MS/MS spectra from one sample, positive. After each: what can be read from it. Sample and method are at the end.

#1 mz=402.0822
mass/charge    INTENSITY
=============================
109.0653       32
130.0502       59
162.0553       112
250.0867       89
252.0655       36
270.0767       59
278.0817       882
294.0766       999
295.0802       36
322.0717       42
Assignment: Best ion formula, uncertain: C19H16NO9+. Estimated probability 0.88. RT = 724 s.
Annotated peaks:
  322.0717 C18H12NO5+ (CH4O4 lost)
  294.0766 C17H12NO4+
  278.0817 C17H12NO3+
  270.0767 C15H12NO4+
  250.0867 C16H12NO2+
  162.0553 C9H8NO2+
  130.0502 C5H8NO3+

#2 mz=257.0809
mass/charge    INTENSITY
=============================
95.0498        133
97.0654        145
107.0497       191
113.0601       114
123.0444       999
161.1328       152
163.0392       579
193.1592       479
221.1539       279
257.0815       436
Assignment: [M+H]+ of C15H12O4; a weak lead is Dihydrodaidzein, O=C1c2ccc(O)cc2OCC1c1ccc(O)cc1 or something close to it. Estimated probability 0.70. RT = 723 s.
Chance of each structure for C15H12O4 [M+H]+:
  Dihydrodaidzein, O=C1c2ccc(O)cc2OCC1c1ccc(O)cc1 (12%)
  Demethyl medicarpin, Oc1ccc2c(c1)OC1c3ccc(O)cc3OCC21 (4%)
  5-hydroxy-3-(4-hydroxyphenyl)-2,3-dihydrochromen-4-one, O=C1c2c(O)cccc2OCC1c1ccc(O)cc1 (3%)
  other (81%)
Annotated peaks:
  257.0815 C15H13O4+ precursor
  163.0392 C9H7O3+ (C6H6O lost)
  123.0444 C7H7O2+
  107.0497 C7H7O+
  95.0498 C6H7O+

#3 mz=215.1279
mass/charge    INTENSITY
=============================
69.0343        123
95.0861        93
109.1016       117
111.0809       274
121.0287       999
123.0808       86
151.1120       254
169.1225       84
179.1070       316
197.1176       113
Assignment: Ion C11H19O4+, likely [M+H]+ of C11H18O4; structure open. Estimated probability 0.98. RT = 700 s.
Annotated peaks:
  197.1176 C11H17O3+ (H2O lost)
  179.1070 C11H15O2+ (2 H2O lost)
  169.1225 C10H17O2+ (CH2O2 lost)
  151.1120 C10H15O+ (CH2O2 + H2O lost)
  123.0808 C8H11O+ (C3H8O3 lost)
  111.0809 C7H11O+
  109.1016 C8H13+
  95.0861 C7H11+
  69.0343 C4H5O+

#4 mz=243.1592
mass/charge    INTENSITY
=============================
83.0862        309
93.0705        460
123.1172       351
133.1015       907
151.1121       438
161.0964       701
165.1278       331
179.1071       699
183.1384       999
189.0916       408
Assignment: Best ion formula, uncertain: C13H23O4+. Estimated probability 0.73. RT = 721 s.
Annotated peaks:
  183.1384 C11H19O2+ (C2H4O2 lost)
  179.1071 C11H15O2+ (C2H8O2 lost)
  165.1278 C11H17O+ (C2H6O3 lost)
  161.0964 C11H13O+ (C2H10O3 lost)
  151.1121 C10H15O+ (C3H8O3 lost)
  133.1015 C10H13+
  123.1172 C9H15+
  93.0705 C7H9+
  83.0862 C6H11+

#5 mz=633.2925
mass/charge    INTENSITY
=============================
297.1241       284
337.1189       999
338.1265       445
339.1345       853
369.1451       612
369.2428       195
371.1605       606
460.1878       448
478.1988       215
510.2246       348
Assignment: Tentatively C=CC1=C(C)C(Cc2[nH]c(C3c4[nH]c(CC5NC(=O)C(C)=C5CCO)c(C)c4C(=O)C3C(=O)OC)c(CCC(=O)O)c2C)NC1=O (C34H40N4O8, [M+H]+). Estimated probability 0.57. RT = 715 s.
Chance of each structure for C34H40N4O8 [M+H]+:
  C=CC1=C(C)C(Cc2[nH]c(C3c4[nH]c(CC5NC(=O)C(C)=C5CCO)c(C)c4C(=O)C3C(=O)OC)c(CCC(=O)O)c2C)NC1=O (57%)
  other (43%)
Annotated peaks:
  510.2246 C27H32N3O7+
  478.1988 C26H28N3O6+
  460.1878 C26H26N3O5+
  371.1605 C20H23N2O5+
  369.2428 C24H33O3+
  369.1451 C20H21N2O5+
  339.1345 C19H19N2O4+
  338.1265 C16H20NO7+
  337.1189 C19H17N2O4+
  297.1241 C17H17N2O3+

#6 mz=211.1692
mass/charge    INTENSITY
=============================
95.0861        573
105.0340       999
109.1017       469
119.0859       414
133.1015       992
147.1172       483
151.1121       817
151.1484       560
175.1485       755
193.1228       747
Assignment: Ion C13H23O2+, likely [M+H]+ of C13H22O2; structure open. Estimated probability 0.91. RT = 722 s.
Annotated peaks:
  175.1485 C13H19+ (2 H2O lost)
  151.1484 C11H19+ (C2H4O2 lost)
  151.1121 C10H15O+ (C3H8O lost)
  147.1172 C11H15+ (C2H8O2 lost)
  133.1015 C10H13+ (C3H10O2 lost)
  109.1017 C8H13+
  95.0861 C7H11+

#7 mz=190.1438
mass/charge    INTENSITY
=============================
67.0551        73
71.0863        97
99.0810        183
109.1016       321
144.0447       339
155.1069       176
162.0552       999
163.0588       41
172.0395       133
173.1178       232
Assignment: Ion C9H20NO3+, likely [M+NH4]+ of C9H16O3; structure open. RT = 714 s

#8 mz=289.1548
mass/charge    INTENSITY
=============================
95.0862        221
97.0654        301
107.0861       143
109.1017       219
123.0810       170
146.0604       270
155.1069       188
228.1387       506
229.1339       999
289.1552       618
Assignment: Ion C16H21N2O3+, likely [M+H]+ of C16H20N2O3; structure open. Estimated probability 0.77. RT = 710 s.
Annotated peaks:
  289.1552 C16H21N2O3+ precursor
  229.1339 C14H17N2O+ (C2H4O2 lost)
  228.1387 C15H18NO+ (CH3NO2 lost)
  155.1069 C9H15O2+
  146.0604 C9H8NO+
  123.0810 C8H11O+
  109.1017 C8H13+
  107.0861 C8H11+
  97.0654 C6H9O+
  95.0862 C7H11+

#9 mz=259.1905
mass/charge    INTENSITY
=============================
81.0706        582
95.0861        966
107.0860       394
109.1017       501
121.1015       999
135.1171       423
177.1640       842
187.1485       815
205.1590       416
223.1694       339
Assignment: Ion C14H27O4+, likely [M+H]+ of C14H26O4; structure open. Estimated probability 0.86. RT = 700 s.
Annotated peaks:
  223.1694 C14H23O2+ (2 H2O lost)
  205.1590 C14H21O+ (3 H2O lost)
  187.1485 C14H19+ (H8O4 lost)
  177.1640 C13H21+ (CH6O4 lost)
  135.1171 C10H15+
  121.1015 C9H13+
  109.1017 C8H13+
  107.0860 C8H11+
  95.0861 C7H11+
  81.0706 C6H9+

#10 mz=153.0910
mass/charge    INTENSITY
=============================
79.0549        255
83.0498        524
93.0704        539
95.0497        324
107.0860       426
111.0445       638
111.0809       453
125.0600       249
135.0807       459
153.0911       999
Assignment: Best ion formula, uncertain: C9H13O2+. Estimated probability 0.78. RT = 699 s.
Annotated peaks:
  153.0911 C9H13O2+ precursor
  135.0807 C9H11O+ (H2O lost)
  125.0600 C7H9O2+ (C2H4 lost)
  111.0809 C7H11O+ (C2H2O lost)
  111.0445 C6H7O2+ (C3H6 lost)
  107.0860 C8H11+ (CH2O2 lost)
  95.0497 C6H7O+ (C3H6O lost)
  93.0704 C7H9+ (C2H4O2 lost)
  83.0498 C5H7O+ (C4H6O lost)
  79.0549 C6H7+ (C3H6O2 lost)

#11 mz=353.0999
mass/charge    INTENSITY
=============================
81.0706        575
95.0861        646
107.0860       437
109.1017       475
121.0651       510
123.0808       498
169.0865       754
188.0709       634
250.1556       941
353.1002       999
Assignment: By mass alone: 109.1017 C8H13+, 107.0860 C8H11+, 95.0861 C7H11+, 81.0706 C6H9+. RT = 725 s

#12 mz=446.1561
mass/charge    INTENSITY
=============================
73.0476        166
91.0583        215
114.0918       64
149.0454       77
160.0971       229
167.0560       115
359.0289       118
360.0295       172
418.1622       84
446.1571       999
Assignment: Mass differences fit CO to 418.1622. RT = 709 s

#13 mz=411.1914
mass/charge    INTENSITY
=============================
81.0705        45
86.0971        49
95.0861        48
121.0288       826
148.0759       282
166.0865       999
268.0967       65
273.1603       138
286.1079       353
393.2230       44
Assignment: Ion C23H27N2O5+, likely [M+H]+ of C23H26N2O5; structure open. Estimated probability 0.79. RT = 711 s.
Annotated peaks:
  286.1079 C16H16NO4+
  273.1603 C16H21N2O2+
  268.0967 C16H14NO3+
  166.0865 C9H12NO2+
  148.0759 C9H10NO+
  121.0288 C7H5O2+
  95.0861 C7H11+
  86.0971 C5H12N+
  81.0705 C6H9+

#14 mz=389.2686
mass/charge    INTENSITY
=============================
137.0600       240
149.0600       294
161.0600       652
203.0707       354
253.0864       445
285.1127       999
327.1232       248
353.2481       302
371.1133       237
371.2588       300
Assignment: Best ion formula, uncertain: C24H37O4+. Much of the strong signal is not assigned to this ion. RT = 711 s

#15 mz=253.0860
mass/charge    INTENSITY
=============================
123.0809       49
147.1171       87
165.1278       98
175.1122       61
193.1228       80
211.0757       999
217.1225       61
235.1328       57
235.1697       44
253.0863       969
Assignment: Best ion formula, uncertain: C16H13O3+. This ion alone may not settle the call. Estimated probability 0.76. RT = 723 s.
Annotated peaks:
  253.0863 C16H13O3+ precursor
  211.0757 C14H11O2+ (C2H2O lost)

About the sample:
Organism or sample type: Mus musculus
Acquired on: Q-Exactive
Study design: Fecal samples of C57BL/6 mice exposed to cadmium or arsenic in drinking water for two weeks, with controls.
Sample metadata: method: nanoLC Q-Exactive positive DDA; time: 2 weeks exposure; strain: C57BL/6; medium: drinking water; material: feces
Dataset: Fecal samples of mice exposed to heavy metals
